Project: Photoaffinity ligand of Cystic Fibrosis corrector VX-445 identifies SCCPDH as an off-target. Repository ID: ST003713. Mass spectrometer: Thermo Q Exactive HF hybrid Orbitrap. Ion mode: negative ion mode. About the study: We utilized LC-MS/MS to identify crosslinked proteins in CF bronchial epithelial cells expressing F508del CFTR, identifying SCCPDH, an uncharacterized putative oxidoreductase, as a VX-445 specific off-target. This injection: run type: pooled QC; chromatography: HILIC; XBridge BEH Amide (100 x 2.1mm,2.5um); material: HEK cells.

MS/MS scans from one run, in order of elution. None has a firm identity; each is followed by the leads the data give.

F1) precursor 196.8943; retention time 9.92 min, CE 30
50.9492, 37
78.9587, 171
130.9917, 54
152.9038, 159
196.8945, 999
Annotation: Likely inorganic or metal-containing ion. Estimated probability 0.80.

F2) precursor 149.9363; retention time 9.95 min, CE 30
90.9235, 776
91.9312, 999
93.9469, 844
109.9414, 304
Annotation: Likely inorganic or metal-containing ion. Estimated probability 0.80.

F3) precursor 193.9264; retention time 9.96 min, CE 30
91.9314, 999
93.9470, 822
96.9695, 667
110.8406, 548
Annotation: Likely inorganic or metal-containing ion. Estimated probability 0.65.

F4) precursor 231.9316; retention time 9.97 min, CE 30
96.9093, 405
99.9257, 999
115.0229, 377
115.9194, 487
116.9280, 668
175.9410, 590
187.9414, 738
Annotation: Likely inorganic or metal-containing ion. Estimated probability 0.80.

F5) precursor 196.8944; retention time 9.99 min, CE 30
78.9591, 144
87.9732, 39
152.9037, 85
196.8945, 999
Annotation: Likely inorganic or metal-containing ion. A better scan would help confirm this. Estimated probability 0.78.

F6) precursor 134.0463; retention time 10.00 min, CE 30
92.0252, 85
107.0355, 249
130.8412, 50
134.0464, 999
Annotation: Best ion formula, uncertain: C5H4N5-. A better scan would help confirm this. Estimated probability 0.90.
Annotated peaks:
- m/z 92.0252 C4H2N3-
- m/z 107.0355 C4H3N4-
- m/z 134.0464 C5H4N5- (precursor)

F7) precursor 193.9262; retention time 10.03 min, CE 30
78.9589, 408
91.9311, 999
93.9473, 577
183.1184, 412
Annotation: Likely inorganic or metal-containing ion. Estimated probability 0.65.

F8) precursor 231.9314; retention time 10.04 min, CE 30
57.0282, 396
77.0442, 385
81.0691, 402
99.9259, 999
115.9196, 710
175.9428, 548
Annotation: Reads as iron adduct ion (FeC5H4O7-). Estimated probability 0.52.

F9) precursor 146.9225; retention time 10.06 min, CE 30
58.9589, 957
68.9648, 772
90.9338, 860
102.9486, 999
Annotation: Likely inorganic or metal-containing ion. Estimated probability 0.65. The spectrum may be mixed.

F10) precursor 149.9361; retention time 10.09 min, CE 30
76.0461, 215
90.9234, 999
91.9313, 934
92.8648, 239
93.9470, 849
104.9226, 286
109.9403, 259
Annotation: Likely inorganic or metal-containing ion. Estimated probability 0.80.

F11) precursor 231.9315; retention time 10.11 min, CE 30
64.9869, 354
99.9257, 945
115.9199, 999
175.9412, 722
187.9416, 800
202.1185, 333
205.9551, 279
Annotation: Likely inorganic or metal-containing ion. Estimated probability 0.65.

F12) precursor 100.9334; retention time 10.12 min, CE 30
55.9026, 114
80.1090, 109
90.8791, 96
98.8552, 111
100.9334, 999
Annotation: Likely inorganic or metal-containing ion. Estimated probability 0.65.

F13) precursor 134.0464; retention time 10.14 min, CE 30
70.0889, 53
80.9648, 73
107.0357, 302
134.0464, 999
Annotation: Best ion formula, uncertain: C5H4N5-. Estimated probability 0.54.
Annotated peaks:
- m/z 107.0357 C4H3N4-
- m/z 134.0464 C5H4N5- (precursor)

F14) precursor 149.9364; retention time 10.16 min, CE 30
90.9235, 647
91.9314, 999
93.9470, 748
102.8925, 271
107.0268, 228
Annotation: Likely inorganic or metal-containing ion. Estimated probability 0.80.

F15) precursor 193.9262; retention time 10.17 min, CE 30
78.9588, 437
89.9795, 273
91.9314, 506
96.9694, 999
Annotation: Likely inorganic or metal-containing ion. Estimated probability 0.65.

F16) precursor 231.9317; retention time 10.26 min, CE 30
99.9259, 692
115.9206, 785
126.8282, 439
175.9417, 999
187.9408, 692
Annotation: Likely inorganic or metal-containing ion. Estimated probability 0.65.

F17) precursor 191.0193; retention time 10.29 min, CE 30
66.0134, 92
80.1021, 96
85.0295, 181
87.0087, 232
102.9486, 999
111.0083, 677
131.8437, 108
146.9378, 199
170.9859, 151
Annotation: Likely Citric acid, O=C(O)CC(O)(CC(=O)O)C(=O)O (C6H8O7, [M-H]-). Some main peaks are unassigned, so the spectrum may be mixed. The spectrum may be mixed.

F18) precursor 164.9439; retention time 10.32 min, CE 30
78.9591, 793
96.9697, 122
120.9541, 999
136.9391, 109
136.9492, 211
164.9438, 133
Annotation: Likely inorganic or metal-containing ion. Estimated probability 0.80.

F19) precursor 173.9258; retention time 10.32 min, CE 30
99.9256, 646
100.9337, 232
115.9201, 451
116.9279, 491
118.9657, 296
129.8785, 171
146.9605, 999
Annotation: Likely inorganic or metal-containing ion. Estimated probability 0.80.

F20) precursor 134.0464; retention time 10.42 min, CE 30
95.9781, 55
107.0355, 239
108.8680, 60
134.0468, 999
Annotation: Composition C5H4N5-; not identified further. A better scan would help confirm this. Estimated probability 0.95.
Annotated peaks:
- m/z 107.0355 C4H3N4-
- m/z 134.0468 C5H4N5- (precursor)

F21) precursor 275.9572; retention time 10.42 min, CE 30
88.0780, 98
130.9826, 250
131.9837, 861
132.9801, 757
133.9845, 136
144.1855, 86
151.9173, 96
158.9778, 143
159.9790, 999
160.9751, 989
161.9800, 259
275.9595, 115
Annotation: Likely inorganic or metal-containing ion. Estimated probability 0.80.

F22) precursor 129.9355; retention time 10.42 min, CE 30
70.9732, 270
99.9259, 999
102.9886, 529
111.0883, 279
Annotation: Likely inorganic or metal-containing ion. A better scan would help confirm this. Estimated probability 0.78.
